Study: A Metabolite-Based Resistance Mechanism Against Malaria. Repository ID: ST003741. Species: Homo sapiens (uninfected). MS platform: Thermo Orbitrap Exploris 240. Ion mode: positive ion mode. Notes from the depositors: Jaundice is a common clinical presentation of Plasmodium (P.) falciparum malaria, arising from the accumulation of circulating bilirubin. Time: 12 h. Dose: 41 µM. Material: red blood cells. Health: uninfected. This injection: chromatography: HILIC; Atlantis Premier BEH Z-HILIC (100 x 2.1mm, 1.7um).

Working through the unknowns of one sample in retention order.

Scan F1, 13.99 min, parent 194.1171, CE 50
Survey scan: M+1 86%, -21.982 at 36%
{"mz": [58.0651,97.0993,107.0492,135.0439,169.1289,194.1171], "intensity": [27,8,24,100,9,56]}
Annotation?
Mass differences fit C3H9N to 135.0439. By mass alone: 107.0492 C7H7O+, 58.0651 C3H8N+.

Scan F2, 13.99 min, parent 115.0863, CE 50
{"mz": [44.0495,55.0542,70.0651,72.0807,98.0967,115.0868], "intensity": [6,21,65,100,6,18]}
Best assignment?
Ion C5H11N2O+, likely [M+H]+ of C5H10N2O; structure open. Estimated probability 0.90. The spectrum may be mixed.
Peak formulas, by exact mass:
44.0495 C2H6N+ (C3H5NO lost)
55.0542 C4H7+ (CH4N2O lost)
70.0651 C4H8N+ (CH3NO lost)
72.0807 C4H10N+ (HNCO lost)
115.0868 C5H11N2O+ precursor

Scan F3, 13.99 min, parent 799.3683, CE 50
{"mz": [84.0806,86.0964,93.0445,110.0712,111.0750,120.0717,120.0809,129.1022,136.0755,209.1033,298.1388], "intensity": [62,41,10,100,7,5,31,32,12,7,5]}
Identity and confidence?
By mass alone: 136.0755 C8H10NO+, 129.1022 C6H13N2O+, 120.0809 C8H10N+, 110.0712 C5H8N3+, 93.0445 C5H5N2+, 86.0964 C5H12N+, 84.0806 C5H10N+. Possible markers: 120.0809 (phenylalanine immonium), 110.0712 (histidine immonium), 86.0964 (leucine or isoleucine immonium). The spectrum may be mixed.

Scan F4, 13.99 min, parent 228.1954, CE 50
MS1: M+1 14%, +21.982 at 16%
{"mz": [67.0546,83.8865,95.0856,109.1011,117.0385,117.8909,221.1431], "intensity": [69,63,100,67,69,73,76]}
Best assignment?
Composition C13H26NO2+; not identified further. Much of the strong signal is not assigned to this ion.

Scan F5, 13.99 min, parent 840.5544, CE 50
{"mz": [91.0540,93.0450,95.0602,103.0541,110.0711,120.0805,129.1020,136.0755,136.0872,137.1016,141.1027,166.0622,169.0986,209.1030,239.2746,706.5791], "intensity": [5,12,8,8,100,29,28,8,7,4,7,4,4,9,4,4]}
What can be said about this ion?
By mass alone: 136.0872 C7H10N3+, 136.0755 C8H10NO+, 129.1020 C6H13N2O+, 120.0805 C8H10N+, 110.0711 C5H8N3+, 103.0541 C8H7+, 95.0602 C5H7N2+, 93.0450 C5H5N2+. Possible markers: 120.0805 (phenylalanine immonium), 110.0711 (histidine immonium). The spectrum may be mixed.

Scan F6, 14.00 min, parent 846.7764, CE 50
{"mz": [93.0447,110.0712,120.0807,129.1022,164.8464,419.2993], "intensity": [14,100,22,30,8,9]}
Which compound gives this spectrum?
By mass alone: 129.1022 C6H13N2O+, 120.0807 C8H10N+, 110.0712 C5H8N3+, 93.0447 C5H5N2+. Possible markers: 120.0807 (phenylalanine immonium), 110.0712 (histidine immonium). The spectrum may be mixed.

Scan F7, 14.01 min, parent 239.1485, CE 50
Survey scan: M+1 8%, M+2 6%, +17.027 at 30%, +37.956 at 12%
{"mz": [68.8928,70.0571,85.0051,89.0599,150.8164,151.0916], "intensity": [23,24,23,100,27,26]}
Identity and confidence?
Tentative composition C10H23O6+.

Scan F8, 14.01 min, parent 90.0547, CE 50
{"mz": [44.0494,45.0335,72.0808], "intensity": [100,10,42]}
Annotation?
[M+H]+ of C3H7NO2; best candidate, uncertain: Alanine, CC(N)C(=O)O. Estimated probability 0.50.
Peak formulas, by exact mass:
44.0494 C2H6N+ (CH2O2 lost)
45.0335 C2H5O+ (CH3NO lost)
Ranked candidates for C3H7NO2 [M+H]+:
Alanine, CC(N)C(=O)O 0.50
Sarcosine, CNCC(=O)O 0.13
none of these 0.37

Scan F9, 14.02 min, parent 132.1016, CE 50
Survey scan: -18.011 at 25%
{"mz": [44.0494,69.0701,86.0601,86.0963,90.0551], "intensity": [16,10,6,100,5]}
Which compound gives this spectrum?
Likely Leucine, CC(C)CC(N)C(=O)O or a close isomer (C6H13NO2, [M+H]+). Estimated probability 0.82.
Peak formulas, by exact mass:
44.0494 C2H6N+ (C4H8O2 lost)
69.0701 C5H9+ (CH5NO2 lost)
86.0601 C4H8NO+ (C2H6O lost)
86.0963 C5H12N+ (CH2O2 lost)
90.0551 C3H8NO2+ (C3H6 lost)
Ranked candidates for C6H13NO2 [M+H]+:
Leucine, CC(C)CC(N)C(=O)O 0.82
none of these 0.18

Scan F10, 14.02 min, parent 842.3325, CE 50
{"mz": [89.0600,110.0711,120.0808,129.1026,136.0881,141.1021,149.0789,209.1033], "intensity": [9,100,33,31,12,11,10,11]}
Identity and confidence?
By mass alone: 141.1021 C7H13N2O+, 120.0808 C8H10N+, 110.0711 C5H8N3+, 89.0600 C4H9O2+. Possible markers: 120.0808 (phenylalanine immonium), 110.0711 (histidine immonium). The spectrum may be mixed.

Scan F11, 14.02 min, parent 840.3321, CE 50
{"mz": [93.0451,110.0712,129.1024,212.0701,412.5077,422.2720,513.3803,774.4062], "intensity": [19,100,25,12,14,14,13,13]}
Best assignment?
By mass alone: 129.1024 C6H13N2O+, 110.0712 C5H8N3+, 93.0451 C5H5N2+. Possible markers: 110.0712 (histidine immonium). The spectrum may be mixed.

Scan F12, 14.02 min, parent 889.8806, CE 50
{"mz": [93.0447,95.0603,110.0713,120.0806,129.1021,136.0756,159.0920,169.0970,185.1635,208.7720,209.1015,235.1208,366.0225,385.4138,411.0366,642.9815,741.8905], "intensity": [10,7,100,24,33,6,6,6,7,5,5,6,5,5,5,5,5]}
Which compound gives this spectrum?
By mass alone: 169.0970 C8H13N2O2+, 159.0920 C10H11N2+, 136.0756 C8H10NO+, 129.1021 C6H13N2O+, 120.0806 C8H10N+, 110.0713 C5H8N3+, 95.0603 C5H7N2+, 93.0447 C5H5N2+. Possible markers: 120.0806 (phenylalanine immonium), 110.0713 (histidine immonium). The spectrum may be mixed.

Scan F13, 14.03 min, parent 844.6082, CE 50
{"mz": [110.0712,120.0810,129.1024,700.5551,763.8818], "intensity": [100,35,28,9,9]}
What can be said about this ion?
By mass alone: 129.1024 C6H13N2O+, 120.0810 C8H10N+, 110.0712 C5H8N3+. Possible markers: 120.0810 (phenylalanine immonium), 110.0712 (histidine immonium).

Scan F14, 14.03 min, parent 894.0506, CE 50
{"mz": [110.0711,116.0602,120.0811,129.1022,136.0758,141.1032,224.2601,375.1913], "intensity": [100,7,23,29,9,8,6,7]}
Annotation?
By mass alone: 136.0758 C8H10NO+, 129.1022 C6H13N2O+, 120.0811 C8H10N+, 110.0711 C5H8N3+. Possible markers: 120.0811 (phenylalanine immonium), 110.0711 (histidine immonium). The spectrum may be mixed.

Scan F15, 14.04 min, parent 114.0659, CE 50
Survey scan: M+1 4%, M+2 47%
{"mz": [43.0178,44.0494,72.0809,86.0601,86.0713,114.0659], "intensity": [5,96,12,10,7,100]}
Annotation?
Likely Creatinine, CN1CC(=O)NC1=N (C4H7N3O, [M+H]+). Estimated probability 0.87.
Peak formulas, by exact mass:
43.0178 C2H3O+ (C2H5N3 lost)
44.0494 C2H6N+ (C2H2N2O lost)
86.0713 C3H8N3+ (CO lost)
114.0659 C4H8N3O+ precursor
Ranked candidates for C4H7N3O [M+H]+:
Creatinine, CN1CC(=O)NC1=N 0.87
none of these 0.13

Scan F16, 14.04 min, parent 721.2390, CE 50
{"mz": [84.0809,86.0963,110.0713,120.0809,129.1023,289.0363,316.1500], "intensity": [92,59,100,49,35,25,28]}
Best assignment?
By mass alone: 129.1023 C6H13N2O+, 120.0809 C8H10N+, 110.0713 C5H8N3+, 86.0963 C5H12N+, 84.0809 C5H10N+. Possible markers: 120.0809 (phenylalanine immonium), 110.0713 (histidine immonium), 86.0963 (leucine or isoleucine immonium). Tentative formulas, best first: C28H41N4O18+ (score 0.09, explains 100%).

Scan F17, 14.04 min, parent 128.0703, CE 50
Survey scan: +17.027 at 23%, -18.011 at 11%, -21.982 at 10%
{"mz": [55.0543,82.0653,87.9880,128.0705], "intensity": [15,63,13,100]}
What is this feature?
Ion C6H10NO2+, likely [M+H]+ of C6H9NO2; structure open. Likely class: Carboxylic acids and derivatives. Estimated probability 0.82.
Peak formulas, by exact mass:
55.0543 C4H7+ (C2H3NO2 lost)
82.0653 C5H8N+ (CH2O2 lost)
128.0705 C6H10NO2+ precursor
Ranked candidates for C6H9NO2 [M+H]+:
2,3,4,5-tetrahydropyridine-2-carboxylic acid, O=C(O)C1CCCC=N1 0.28
4-Methylene-proline, C=C1CNC(C(=O)O)C1 0.11
[(2R)-4-methylidenepyrrolidin-2-yl] formate, C=C1CNC(OC=O)C1 0.03
none of these 0.58

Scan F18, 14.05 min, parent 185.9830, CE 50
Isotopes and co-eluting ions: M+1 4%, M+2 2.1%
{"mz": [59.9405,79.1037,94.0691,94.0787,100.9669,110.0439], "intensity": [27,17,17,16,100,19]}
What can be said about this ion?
Likely inorganic or metal-containing ion. This scan alone may not settle the call. Estimated probability 0.78.

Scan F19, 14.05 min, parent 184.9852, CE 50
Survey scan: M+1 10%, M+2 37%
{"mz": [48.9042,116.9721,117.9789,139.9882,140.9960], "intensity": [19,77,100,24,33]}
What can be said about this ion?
Likely inorganic or metal-containing ion. Estimated probability 0.65.

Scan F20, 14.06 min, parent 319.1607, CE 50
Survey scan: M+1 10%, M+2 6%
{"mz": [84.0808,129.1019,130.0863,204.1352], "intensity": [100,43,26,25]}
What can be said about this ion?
[M+H]+ of C12H22N4O6; a weak lead is aspartylglycyllysine, NCCCCC(NC(=O)CNC(=O)C(N)CC(=O)O)C(=O)O or something close to it. Estimated probability 0.64.
Peak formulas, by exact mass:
84.0808 C5H10N+
129.1019 C6H13N2O+ (C6H10N2O5 lost)
130.0863 C6H12NO2+ (C6H11N3O4 lost)
Ranked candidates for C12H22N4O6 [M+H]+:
aspartylglycyllysine, NCCCCC(NC(=O)CNC(=O)C(N)CC(=O)O)C(=O)O 0.64
none of these 0.36

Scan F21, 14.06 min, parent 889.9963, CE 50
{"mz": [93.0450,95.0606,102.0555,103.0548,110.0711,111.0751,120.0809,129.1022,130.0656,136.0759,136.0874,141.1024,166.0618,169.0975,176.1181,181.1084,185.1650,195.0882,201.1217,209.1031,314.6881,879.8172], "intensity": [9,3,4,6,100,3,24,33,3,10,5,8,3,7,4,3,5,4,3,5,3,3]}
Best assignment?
By mass alone: 141.1024 C7H13N2O+, 136.0759 C8H10NO+, 129.1022 C6H13N2O+, 120.0809 C8H10N+, 110.0711 C5H8N3+, 93.0450 C5H5N2+. Possible markers: 120.0809 (phenylalanine immonium), 110.0711 (histidine immonium). The spectrum may be mixed.

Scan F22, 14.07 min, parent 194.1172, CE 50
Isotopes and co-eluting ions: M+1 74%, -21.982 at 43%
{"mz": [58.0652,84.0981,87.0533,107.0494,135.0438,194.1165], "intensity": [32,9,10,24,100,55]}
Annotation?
Mass differences fit C3H9N to 135.0438. By mass alone: 107.0494 C7H7O+, 58.0652 C3H8N+.
